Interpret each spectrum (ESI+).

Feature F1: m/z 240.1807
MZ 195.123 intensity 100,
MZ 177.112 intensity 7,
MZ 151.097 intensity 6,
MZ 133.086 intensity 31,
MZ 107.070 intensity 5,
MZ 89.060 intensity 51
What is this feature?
Likely 3,6,9,12-Tetraoxatetradecan-1-ol, CCOCCOCCOCCOCCO (C10H22O5, [M+NH4]+). Likely class: Organooxygen compounds. Elutes at 106 s.
Structure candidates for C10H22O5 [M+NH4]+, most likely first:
- 3,6,9,12-Tetraoxatetradecan-1-ol, CCOCCOCCOCCOCCO (73%)
- none of these (27%)
Fragment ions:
- 89.060 = C4H9O2+ (C6H17NO3 lost)
- 107.070 = C4H11O3+ (piece *OCCOCCO)
- 151.097 = C6H15O4+ (piece *OCCOCCOCCO)
- 177.112 = C8H17O4+ (C2H9NO lost)
- 195.123 = C8H19O5+ (C2H7N lost)

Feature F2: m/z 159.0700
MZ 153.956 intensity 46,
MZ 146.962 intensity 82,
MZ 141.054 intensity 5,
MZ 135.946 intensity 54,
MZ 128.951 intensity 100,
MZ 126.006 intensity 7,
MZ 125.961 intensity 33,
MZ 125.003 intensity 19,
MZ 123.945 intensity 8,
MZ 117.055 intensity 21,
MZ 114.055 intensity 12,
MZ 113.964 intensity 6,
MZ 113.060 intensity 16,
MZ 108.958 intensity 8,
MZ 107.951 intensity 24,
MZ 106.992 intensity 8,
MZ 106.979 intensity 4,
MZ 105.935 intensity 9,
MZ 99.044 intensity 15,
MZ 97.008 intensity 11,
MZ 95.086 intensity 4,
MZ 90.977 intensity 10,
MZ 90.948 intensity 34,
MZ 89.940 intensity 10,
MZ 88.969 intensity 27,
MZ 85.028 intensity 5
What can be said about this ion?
Reads as inorganic or metal-containing ion. A better scan would help confirm this. Elutes at 126 s.

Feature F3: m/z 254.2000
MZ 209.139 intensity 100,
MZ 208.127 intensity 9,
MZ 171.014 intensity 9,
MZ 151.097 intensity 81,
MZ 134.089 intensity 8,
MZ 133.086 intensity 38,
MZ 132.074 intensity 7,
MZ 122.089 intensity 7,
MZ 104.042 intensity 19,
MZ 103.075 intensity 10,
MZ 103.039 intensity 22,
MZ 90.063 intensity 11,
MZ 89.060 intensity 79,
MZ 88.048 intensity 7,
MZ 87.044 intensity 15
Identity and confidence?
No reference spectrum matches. Formula: undetermined. Elutes at 150 s.

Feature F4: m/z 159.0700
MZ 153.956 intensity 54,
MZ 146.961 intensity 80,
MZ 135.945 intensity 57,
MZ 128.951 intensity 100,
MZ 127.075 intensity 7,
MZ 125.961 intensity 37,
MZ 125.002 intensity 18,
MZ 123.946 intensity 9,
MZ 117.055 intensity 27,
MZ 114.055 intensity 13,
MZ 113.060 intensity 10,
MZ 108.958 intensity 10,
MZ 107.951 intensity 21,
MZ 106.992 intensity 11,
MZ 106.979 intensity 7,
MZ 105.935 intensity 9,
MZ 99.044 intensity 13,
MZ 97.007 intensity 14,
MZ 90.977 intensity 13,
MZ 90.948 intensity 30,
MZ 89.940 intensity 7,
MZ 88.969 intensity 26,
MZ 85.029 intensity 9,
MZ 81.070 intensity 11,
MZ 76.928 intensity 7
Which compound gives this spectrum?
Reads as inorganic or metal-containing ion. A better scan would help confirm this. Elutes at 164 s.

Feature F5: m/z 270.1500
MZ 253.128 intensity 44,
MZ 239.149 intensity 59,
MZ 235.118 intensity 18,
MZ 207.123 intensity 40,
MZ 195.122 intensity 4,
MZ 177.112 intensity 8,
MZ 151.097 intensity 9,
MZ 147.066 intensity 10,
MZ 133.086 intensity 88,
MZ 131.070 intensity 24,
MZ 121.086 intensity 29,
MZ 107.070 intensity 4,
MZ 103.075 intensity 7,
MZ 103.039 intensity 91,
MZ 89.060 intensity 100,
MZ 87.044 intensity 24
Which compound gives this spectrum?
Tentative composition C17H20NO2+. This spectrum alone may not be enough to confirm it. Much of the strong signal is not assigned to this ion. Elutes at 142 s.

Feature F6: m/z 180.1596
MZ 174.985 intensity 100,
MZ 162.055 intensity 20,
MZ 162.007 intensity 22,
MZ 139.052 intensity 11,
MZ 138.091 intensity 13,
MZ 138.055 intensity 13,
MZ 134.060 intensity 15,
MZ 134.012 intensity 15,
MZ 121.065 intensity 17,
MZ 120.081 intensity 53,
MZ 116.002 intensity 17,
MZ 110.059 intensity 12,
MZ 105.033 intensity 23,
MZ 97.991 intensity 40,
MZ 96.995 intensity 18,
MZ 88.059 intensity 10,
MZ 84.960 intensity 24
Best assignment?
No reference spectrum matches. Formula: undetermined. Elutes at 137 s.

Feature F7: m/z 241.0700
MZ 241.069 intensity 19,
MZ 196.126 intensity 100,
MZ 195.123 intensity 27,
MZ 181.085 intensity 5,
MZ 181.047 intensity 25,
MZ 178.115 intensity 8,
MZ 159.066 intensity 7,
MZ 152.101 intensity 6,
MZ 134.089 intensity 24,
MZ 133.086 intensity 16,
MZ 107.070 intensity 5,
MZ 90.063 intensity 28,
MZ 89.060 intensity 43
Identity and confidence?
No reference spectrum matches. Formula: undetermined. Fragments with one fitting formula: 133.086 C6H13O3+, 107.070 C4H11O3+, 89.060 C4H9O2+. Commonly read as 133.086 (polyethylene glycol unit), 89.060 (polyethylene glycol unit), though other structures fit. Elutes at 99 s.

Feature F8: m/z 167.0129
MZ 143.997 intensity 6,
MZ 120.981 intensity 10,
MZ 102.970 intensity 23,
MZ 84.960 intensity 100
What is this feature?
Reads as inorganic or metal-containing ion. Elutes at 145 s.

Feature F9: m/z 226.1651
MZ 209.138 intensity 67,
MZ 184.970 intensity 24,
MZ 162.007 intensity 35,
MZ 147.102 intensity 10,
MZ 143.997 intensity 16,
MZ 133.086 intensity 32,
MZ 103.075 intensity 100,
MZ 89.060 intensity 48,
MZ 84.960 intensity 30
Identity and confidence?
[M+NH4]+ of C9H20O5; best candidate, uncertain: COCCOCCOCCOCCO. Likely class: Organooxygen compounds. Elutes at 168 s.
Structure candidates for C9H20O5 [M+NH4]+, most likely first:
- COCCOCCOCCOCCO (59%)
- none of these (41%)
Fragment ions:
- 89.060 = C4H9O2+ (C5H15NO3 lost)
- 103.075 = C5H11O2+ (C4H13NO3 lost)
- 133.086 = C6H13O3+ (C3H11NO2 lost)
- 147.102 = C7H15O3+ (C2H9NO2 lost)
- 209.138 = C9H21O5+ (NH3 lost)

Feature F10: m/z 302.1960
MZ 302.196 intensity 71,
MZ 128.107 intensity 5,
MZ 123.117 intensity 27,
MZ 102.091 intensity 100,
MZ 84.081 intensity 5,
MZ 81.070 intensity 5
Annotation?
[M+H]+ of C15H27NO5; best candidate, uncertain: CC1(C)CC(OC(=O)CCC(=O)O)CC(C)(C)N1CCO. Elutes at 137 s.
Structure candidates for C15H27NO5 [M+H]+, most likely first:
- CC1(C)CC(OC(=O)CCC(=O)O)CC(C)(C)N1CCO (51%)
- CC1(C)CC(O)CC(C)(C)N1CCOC(=O)CCC(=O)O (5%)
- CCON1C(C)(C)CC(OC(=O)CCC(=O)O)CC1(C)C (4%)
- CC(O)N1C(C)(C)CC(OC(=O)CCC(=O)O)CC1(C)C (3%)
- none of these (37%)
Fragment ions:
- 81.070 = C6H9+
- 84.081 = C5H10N+
- 102.091 = C5H12NO+
- 123.117 = C9H15+ (C6H13NO5 lost)
- 128.107 = C7H14NO+ (C8H14O4 lost)
- 302.196 = C15H28NO5+ (precursor)

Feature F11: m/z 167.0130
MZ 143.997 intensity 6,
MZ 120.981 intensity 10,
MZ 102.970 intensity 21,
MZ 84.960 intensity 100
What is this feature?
Reads as inorganic or metal-containing ion. Elutes at 90 s.

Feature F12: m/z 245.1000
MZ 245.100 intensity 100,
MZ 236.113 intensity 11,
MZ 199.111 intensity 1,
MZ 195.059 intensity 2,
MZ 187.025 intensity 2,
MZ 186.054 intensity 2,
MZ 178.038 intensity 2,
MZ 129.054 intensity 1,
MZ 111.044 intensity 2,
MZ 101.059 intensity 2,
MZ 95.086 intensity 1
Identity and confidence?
The ion is C9H18NaO6+. This ion alone may not settle the call. Elutes at 166 s.

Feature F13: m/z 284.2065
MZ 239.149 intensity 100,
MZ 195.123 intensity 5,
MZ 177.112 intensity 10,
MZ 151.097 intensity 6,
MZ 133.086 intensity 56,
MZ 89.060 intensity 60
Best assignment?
[M+NH4]+ of C12H26O6; best candidate, uncertain: 3,6,9,12,15-Pentaoxaheptadecan-1-ol, CCOCCOCCOCCOCCOCCO. Likely class: Organooxygen compounds. Elutes at 143 s.
Structure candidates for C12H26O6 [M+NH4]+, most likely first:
- 3,6,9,12,15-Pentaoxaheptadecan-1-ol, CCOCCOCCOCCOCCOCCO (55%)
- none of these (45%)
Fragment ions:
- 89.060 = C4H9O2+ (C8H21NO4 lost)
- 133.086 = C6H13O3+ (C6H17NO3 lost)
- 151.097 = C6H15O4+ (C6H15NO2 lost)
- 195.123 = C8H19O5+ (C4H11NO lost)
- 239.149 = C10H23O6+ (C2H7N lost)

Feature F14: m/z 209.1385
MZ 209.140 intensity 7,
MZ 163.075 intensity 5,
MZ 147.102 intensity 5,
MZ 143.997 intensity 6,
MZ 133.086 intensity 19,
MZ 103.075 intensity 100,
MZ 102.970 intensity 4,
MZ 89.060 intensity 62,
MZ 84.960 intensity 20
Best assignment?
Likely COCCOCCOCCOCCO (C9H20O5, [M+H]+). Likely class: Organooxygen compounds. Elutes at 164 s.
Structure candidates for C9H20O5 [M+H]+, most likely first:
- COCCOCCOCCOCCO (81%)
- none of these (19%)
Fragment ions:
- 89.060 = C4H9O2+ (C5H12O3 lost)
- 103.075 = C5H11O2+ (piece *CCOCCOC)
- 133.086 = C6H13O3+ (C3H8O2 lost)
- 147.102 = C7H15O3+ (piece *CCOCCOCCOC)
- 209.140 = C9H21O5+ (precursor)

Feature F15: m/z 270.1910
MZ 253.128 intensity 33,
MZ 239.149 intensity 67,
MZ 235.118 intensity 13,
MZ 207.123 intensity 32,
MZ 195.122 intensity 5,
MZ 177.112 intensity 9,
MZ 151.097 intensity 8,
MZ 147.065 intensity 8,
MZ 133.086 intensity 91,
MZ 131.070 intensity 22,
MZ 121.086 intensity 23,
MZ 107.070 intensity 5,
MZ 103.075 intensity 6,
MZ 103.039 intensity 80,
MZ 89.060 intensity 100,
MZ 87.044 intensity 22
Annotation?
[M+NH4]+ of C11H24O6; best candidate, uncertain: 2,5,8,11,14-Pentaoxahexadecan-16-ol, COCCOCCOCCOCCOCCO. A better scan would help confirm this. Elutes at 144 s.
Structure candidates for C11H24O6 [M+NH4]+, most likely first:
- 2,5,8,11,14-Pentaoxahexadecan-16-ol, COCCOCCOCCOCCOCCO (56%)
- none of these (44%)
Fragment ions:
- 87.044 = C4H7O2+ (C7H21NO4 lost)
- 89.060 = C4H9O2+ (C7H19NO4 lost)
- 103.039 = C4H7O3+ (C7H21NO3 lost)
- 103.075 = C5H11O2+ (C6H17NO4 lost)
- 107.070 = C4H11O3+ (C7H17NO3 lost)
- 121.086 = C5H13O3+ (C6H15NO3 lost)
- 131.070 = C6H11O3+ (C5H17NO3 lost)
- 133.086 = C6H13O3+ (C5H15NO3 lost)
- 147.065 = C6H11O4+ (C5H17NO2 lost)
- 151.097 = C6H15O4+ (C5H13NO2 lost)
- 177.112 = C8H17O4+ (C3H11NO2 lost)
- 195.122 = C8H19O5+ (C3H9NO lost)
- 207.123 = C9H19O5+ (C2H9NO lost)
- 239.149 = C10H23O6+ (CH5N lost)

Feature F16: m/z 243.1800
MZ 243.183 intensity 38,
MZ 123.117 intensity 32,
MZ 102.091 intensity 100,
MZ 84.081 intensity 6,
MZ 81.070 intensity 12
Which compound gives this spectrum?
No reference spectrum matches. Formula: undetermined. Fragments with one fitting formula: 102.091 C5H12NO+, 84.081 C5H10N+. Elutes at 163 s.

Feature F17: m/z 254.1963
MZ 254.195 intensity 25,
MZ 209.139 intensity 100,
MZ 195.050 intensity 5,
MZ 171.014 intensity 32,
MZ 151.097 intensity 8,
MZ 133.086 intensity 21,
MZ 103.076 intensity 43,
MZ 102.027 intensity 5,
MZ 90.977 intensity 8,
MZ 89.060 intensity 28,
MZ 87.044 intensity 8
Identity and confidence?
C11H28NO5+; most likely C11H24O5 as [M+NH4]+. No structure assigned. Likely class: Organooxygen compounds. Elutes at 162 s.
Structure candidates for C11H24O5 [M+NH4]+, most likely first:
- 1-[2-[2-(2-ethoxyethoxy)ethoxy]ethoxy]-2-methoxyethane, CCOCCOCCOCCOCCOC (21%)
- none of these (79%)
Fragment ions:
- 87.044 = C4H7O2+ (C7H21NO3 lost)
- 89.060 = C4H9O2+ (C7H19NO3 lost)
- 103.076 = C5H11O2+ (C6H17NO3 lost)
- 133.086 = C6H13O3+ (C5H15NO2 lost)
- 151.097 = C6H15O4+ (C5H13NO lost)
- 209.139 = C9H21O5+ (C2H7N lost)
- 254.195 = C11H28NO5+ (precursor)

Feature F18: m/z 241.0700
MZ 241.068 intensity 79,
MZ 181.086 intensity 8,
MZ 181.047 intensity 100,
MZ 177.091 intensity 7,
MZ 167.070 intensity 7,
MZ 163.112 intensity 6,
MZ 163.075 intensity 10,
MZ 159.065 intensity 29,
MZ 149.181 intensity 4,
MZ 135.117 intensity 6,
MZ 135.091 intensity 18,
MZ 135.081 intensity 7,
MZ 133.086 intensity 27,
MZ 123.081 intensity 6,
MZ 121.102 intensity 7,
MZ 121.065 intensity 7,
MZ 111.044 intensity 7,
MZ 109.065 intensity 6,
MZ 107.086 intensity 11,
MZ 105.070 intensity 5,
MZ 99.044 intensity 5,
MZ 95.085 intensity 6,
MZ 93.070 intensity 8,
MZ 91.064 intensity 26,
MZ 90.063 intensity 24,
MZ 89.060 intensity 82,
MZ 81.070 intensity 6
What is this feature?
[M+Na]+ of C9H14O6; a weak lead is triacetin, CC(=O)OCC(COC(C)=O)OC(C)=O or something close to it. Elutes at 147 s.
Structure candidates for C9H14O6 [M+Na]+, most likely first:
- triacetin, CC(=O)OCC(COC(C)=O)OC(C)=O (41%)
- none of these (59%)
Fragment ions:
- 81.070 = C6H9+ (C3H5NaO6 lost)
- 89.060 = C4H9O2+ (C5H5NaO4 lost)
- 95.085 = C7H11+ (C2H3NaO6 lost)
- 99.044 = C5H7O2+ (C4H7NaO4 lost)
- 105.070 = C8H9+ (CH5NaO6 lost)
- 109.065 = C7H9O+ (C2H5NaO5 lost)
- 111.044 = C6H7O2+ (C3H7NaO4 lost)
- 121.065 = C8H9O+ (CH5NaO5 lost)
- 123.081 = C8H11O+ (CH3NaO5 lost)
- 133.086 = C6H13O3+ (C3HNaO3 lost)
- 159.065 = C7H11O4+ (C2H3NaO2 lost)
- 167.070 = C9H11O3+ (H3NaO3 lost)
- 181.047 = C7H10NaO4+ (C2H4O2 lost)
- 241.068 = C9H14NaO6+ (precursor)

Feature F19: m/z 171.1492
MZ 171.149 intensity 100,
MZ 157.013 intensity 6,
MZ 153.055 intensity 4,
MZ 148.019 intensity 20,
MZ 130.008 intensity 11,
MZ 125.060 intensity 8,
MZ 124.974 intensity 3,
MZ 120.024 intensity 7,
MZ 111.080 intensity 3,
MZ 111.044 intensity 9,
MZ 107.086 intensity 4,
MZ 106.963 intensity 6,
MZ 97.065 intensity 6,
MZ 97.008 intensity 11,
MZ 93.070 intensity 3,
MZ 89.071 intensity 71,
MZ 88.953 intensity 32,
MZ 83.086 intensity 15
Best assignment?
C9H19N2O+; most likely C9H18N2O as [M+H]+. No structure assigned. Elutes at 138 s.

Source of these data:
Source given for the study: environmental samples
Mass spectrometer: Q Exactive
Sample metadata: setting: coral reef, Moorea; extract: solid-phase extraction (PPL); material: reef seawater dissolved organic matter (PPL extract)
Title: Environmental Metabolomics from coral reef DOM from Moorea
